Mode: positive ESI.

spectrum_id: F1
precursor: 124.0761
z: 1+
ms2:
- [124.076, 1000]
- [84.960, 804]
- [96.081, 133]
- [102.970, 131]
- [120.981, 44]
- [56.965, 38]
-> Ion formula probably C7H10NO+. The call may need more than this one scan. It comes off at 166 s.

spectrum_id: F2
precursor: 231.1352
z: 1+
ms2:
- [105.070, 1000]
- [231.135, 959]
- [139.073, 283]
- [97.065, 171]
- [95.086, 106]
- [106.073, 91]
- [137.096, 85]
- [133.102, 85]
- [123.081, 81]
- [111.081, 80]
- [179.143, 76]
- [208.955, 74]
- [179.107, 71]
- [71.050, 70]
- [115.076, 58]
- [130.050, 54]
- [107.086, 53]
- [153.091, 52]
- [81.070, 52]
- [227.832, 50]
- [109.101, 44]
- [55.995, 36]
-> Ion formula probably C11H15N6+. The call may need more than this one scan. Estimated probability 0.66. It comes off at 209 s.
Ranked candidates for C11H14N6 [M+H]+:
  2-N-[(2-methylphenyl)methyl]-1,3,5-triazine-2,4,6-triamine, Cc1ccccc1CNc1nc(N)nc(N)n1: 32%
  something else: 68%
Assigned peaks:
  81.070 = C6H9+
  95.086 = C7H11+
  231.135 = C11H15N6+ precursor

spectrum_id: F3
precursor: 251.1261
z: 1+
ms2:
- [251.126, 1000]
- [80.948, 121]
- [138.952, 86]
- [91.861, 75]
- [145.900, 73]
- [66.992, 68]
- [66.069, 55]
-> The ion is C12H20NaO4+. Another ion of the same compound would help confirm this. It comes off at 280 s.

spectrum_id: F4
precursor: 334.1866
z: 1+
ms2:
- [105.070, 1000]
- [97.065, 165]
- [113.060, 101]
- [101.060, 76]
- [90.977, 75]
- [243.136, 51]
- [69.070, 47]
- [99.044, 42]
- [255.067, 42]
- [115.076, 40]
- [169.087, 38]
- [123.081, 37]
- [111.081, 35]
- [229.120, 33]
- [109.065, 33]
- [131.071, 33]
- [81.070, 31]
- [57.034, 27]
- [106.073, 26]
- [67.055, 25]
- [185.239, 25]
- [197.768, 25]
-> Likely formula C15H24O7 ([M+NH4]+, ion C15H28NO7+). This scan alone may not settle the call. Estimated probability 0.81. It comes off at 285 s.
Assigned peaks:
  69.070 = C5H9+
  97.065 = C6H9O+
  99.044 = C5H7O2+
  101.060 = C5H9O2+
  105.070 = C8H9+
  113.060 = C6H9O2+

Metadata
Organism or sample type: Rattus norvegicus
Mass spectrometer: Q Exactive
This injection: sex: male
Title: Nicotine Feeding Response Metabolomics
Keywords: nicotine, untargetted metabolomics
